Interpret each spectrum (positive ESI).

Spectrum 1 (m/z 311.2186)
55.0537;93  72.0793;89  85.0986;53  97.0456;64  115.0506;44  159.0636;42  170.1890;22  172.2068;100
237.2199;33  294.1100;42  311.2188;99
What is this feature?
By mass alone: 55.0537 C4H7+. RT 17.1 min.

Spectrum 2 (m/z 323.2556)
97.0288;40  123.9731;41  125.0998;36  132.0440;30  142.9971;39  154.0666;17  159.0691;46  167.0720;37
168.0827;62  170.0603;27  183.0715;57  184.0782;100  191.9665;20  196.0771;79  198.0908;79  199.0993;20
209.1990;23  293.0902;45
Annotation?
By mass alone: 97.0288 C5H5O2+. RT 17.2 min.

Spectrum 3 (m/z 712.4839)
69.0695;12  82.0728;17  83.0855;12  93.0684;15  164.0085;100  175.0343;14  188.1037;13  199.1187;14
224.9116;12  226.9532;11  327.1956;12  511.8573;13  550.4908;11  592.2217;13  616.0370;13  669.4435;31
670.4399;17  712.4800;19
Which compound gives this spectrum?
Precursor loses C3H6 to 670.4399. By mass alone: 83.0855 C6H11+, 69.0695 C5H9+. RT 17.5 min.

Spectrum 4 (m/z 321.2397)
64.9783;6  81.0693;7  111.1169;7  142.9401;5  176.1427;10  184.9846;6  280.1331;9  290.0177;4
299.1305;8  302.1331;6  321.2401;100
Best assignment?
The ion is C18H34NaO3+. This ion alone may not settle the call. RT 17.5 min.

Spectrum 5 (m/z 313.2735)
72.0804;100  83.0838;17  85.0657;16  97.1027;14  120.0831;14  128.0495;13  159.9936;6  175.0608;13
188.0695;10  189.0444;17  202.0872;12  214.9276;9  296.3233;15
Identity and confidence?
Tentative composition C19H37O3+. Possibly formed in the source. Much of the strong signal is not assigned to this ion. RT 18.7 min.

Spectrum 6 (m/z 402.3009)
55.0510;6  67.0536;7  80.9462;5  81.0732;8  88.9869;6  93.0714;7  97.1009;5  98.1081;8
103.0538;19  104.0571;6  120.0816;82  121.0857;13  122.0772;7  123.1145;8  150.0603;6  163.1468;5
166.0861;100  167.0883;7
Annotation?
Tentatively the lipid FA 16:1 amide of phenylalanine (C25H39NO3, [M+H]+). Estimated probability 0.67. RT 18.8 min.
Peak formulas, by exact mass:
m/z 166.0861 C9H12NO2+
m/z 120.0816 C8H10N+
m/z 103.0538 C8H7+
m/z 97.1009 C7H13+
m/z 67.0536 C5H7+

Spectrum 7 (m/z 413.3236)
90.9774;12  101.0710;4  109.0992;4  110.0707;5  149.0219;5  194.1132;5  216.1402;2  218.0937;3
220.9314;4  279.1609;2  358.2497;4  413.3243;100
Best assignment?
By mass alone: 110.0707 C5H8N3+, 101.0710 C4H9N2O+. RT 19.2 min.

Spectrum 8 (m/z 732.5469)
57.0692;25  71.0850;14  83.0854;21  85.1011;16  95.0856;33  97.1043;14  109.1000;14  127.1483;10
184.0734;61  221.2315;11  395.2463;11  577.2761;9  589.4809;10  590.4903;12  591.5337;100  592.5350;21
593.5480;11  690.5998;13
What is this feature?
By mass alone: 127.1483 C9H19+, 95.0856 C7H11+, 85.1011 C6H13+, 83.0854 C6H11+, 71.0850 C5H11+, 57.0692 C4H9+. RT 19.3 min.

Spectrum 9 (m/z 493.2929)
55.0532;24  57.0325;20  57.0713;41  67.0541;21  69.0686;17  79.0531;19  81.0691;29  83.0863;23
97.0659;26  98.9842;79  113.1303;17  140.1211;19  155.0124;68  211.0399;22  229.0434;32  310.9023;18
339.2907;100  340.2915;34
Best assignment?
By mass alone: 83.0863 C6H11+, 81.0691 C6H9+, 67.0541 C5H7+. RT 19.4 min.

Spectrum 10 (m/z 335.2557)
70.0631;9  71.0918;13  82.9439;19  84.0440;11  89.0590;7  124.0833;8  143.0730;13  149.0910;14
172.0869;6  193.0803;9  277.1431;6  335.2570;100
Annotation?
The ion is C19H36NaO3+. This ion alone may not settle the call. RT 19.5 min.

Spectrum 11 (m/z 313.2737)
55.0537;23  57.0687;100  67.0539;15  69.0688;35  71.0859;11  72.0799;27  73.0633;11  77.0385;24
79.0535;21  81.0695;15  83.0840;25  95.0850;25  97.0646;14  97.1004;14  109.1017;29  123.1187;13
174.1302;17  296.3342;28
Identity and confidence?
The ion is C19H37O3+. RT 19.5 min.

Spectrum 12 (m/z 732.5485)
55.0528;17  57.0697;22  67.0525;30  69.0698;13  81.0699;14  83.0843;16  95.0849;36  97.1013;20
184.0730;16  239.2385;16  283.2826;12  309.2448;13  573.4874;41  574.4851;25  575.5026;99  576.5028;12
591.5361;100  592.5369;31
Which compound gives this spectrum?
By mass alone: 97.1013 C7H13+, 95.0849 C7H11+, 81.0699 C6H9+, 69.0698 C5H9+, 57.0697 C4H9+. RT 19.9 min.

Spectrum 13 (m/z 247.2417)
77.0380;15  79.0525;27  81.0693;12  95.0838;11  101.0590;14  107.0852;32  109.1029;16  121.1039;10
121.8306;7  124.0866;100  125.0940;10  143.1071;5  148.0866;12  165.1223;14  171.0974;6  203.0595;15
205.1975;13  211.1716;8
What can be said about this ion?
By mass alone: 107.0852 C8H11+, 81.0693 C6H9+, 77.0380 C6H5+. RT 20.2 min.

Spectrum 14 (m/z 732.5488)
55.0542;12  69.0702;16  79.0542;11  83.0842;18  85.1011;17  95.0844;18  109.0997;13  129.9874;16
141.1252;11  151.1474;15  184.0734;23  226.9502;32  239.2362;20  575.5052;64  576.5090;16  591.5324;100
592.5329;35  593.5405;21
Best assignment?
Precursor loses C2H8NO4P to 591.5324. By mass alone: 151.1474 C11H19+, 85.1011 C6H13+, 79.0542 C6H7+, 69.0702 C5H9+, 55.0542 C4H7+. RT 20.3 min.

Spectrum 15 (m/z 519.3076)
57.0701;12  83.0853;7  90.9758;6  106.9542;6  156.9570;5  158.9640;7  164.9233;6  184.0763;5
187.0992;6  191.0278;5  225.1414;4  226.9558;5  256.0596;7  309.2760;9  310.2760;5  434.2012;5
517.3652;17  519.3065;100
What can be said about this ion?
By mass alone: 83.0853 C6H11+, 57.0701 C4H9+. RT 20.4 min.

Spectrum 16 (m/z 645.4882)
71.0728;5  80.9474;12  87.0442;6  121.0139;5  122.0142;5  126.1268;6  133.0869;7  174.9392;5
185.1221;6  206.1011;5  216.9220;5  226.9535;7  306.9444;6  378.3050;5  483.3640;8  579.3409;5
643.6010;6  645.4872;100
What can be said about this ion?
By mass alone: 133.0869 C6H13O3+, 87.0442 C4H7O2+. RT 21.5 min.

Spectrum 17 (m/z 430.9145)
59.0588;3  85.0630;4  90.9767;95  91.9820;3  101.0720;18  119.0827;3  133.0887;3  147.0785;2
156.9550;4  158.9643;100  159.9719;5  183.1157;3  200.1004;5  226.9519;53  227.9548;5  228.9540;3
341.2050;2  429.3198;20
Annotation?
Probably not a sample metabolite as such: salt cluster ion, C6H6O12Na7+. Estimated probability 0.84. RT 22.0 min.

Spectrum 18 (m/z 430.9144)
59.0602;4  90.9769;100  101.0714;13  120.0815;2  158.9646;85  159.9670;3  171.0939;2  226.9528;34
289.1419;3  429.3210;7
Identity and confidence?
Probably not a sample metabolite as such: salt cluster ion, C6H6O12Na7+. Estimated probability 0.84. RT 22.8 min.

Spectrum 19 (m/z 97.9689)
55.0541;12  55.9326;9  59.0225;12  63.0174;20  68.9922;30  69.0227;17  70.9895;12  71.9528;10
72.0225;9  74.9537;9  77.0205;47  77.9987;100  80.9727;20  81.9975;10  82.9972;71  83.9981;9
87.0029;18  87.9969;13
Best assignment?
No annotation. RT 27.8 min.

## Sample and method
Source: Pseudomonas aeruginosa
Mass spectrometer: timsTOF Pro
Time: grown to OD600 about 2
Method: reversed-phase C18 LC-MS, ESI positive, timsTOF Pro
Material: bacterial cell pellet
Extract: methanol
Strain: isolate ZG316717
Medium: LB medium
Title: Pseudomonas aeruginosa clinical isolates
